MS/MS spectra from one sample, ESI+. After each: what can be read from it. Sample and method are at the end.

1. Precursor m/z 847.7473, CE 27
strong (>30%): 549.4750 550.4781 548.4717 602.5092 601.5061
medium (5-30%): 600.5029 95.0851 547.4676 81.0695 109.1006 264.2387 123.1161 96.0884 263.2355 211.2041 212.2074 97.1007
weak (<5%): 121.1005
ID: Ion formula probably C52H99N2O6+. This ion alone may not settle the call. Confidence 0.86. RT = 14.3 min.
Annotated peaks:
  602.5092 C38H68NO4+
  550.4781 C34H64NO4+
  263.2355 C18H31O+
  211.2041 C14H27O+
  123.1161 C9H15+
  121.1005 C9H13+
  109.1006 C8H13+
  97.1007 C7H13+
  95.0851 C7H11+
  81.0695 C6H9+

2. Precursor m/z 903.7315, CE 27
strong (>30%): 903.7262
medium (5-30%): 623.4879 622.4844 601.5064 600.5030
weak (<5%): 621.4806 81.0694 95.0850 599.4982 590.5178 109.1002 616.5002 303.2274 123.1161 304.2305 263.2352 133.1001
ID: Composition C57H98NaO6+; not identified further. What was isolated is the M+2 isotope of that ion. RT = 14.4 min

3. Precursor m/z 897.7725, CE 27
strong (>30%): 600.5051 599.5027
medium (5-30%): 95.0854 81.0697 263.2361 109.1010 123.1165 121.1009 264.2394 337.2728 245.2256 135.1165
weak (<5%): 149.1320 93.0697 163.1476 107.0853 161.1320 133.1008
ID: Ion formula probably C57H102NO6+. RT = 14.3 min

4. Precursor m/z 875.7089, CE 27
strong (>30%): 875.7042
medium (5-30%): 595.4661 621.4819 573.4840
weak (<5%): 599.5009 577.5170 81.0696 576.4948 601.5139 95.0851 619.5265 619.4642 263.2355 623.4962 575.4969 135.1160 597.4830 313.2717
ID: Ion formula probably C55H96NaO6+. RT = 14.3 min.
Annotated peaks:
  875.7042 C55H96NaO6+ (precursor)
  619.4642 C39H64NaO4+
  313.2717 C19H37O3+
  263.2355 C18H31O+
  135.1160 C10H15+
  95.0851 C7H11+
  81.0696 C6H9+

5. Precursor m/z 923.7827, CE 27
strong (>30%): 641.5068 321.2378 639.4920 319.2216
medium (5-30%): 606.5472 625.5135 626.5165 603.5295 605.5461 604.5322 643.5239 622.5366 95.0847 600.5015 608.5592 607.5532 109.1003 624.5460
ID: Ion formula probably C59H104NO6+. RT = 14.4 min

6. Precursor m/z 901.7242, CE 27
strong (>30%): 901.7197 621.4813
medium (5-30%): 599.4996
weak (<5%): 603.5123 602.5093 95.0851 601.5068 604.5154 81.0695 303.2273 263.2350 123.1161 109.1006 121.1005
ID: Ion formula probably C57H98NaO6+. RT = 14.4 min.
Annotated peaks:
  901.7197 C57H98NaO6+ (precursor)
  303.2273 C18H32NaO2+
  95.0851 C7H11+
  81.0695 C6H9+

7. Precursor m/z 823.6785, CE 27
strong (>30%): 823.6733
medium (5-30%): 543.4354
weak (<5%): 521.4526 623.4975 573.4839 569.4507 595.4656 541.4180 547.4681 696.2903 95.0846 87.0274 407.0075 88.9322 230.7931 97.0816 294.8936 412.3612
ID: Ion formula probably C51H92NaO6+. RT = 14.3 min.
Annotated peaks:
  823.6733 C51H92NaO6+ (precursor)
  623.4975 C39H68NaO4+
  595.4656 C37H64NaO4+
  95.0846 C7H11+

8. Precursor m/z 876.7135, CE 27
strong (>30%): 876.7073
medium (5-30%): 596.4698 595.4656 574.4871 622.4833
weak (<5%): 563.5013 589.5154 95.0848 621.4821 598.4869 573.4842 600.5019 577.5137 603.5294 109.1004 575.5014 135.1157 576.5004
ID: Ion formula probably C55H96NaO6+. RT = 14.4 min

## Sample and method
Source: Helicoverpa armigera
Mass spectrometer: Thermo Fusion Tribrid Orbitrap
Medium: artificial diet
Material: whole larvae
Method: positive mode
Treatment: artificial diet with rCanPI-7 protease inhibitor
Time: early response (0.5-6 h)
Run details: sample source: Early
Study: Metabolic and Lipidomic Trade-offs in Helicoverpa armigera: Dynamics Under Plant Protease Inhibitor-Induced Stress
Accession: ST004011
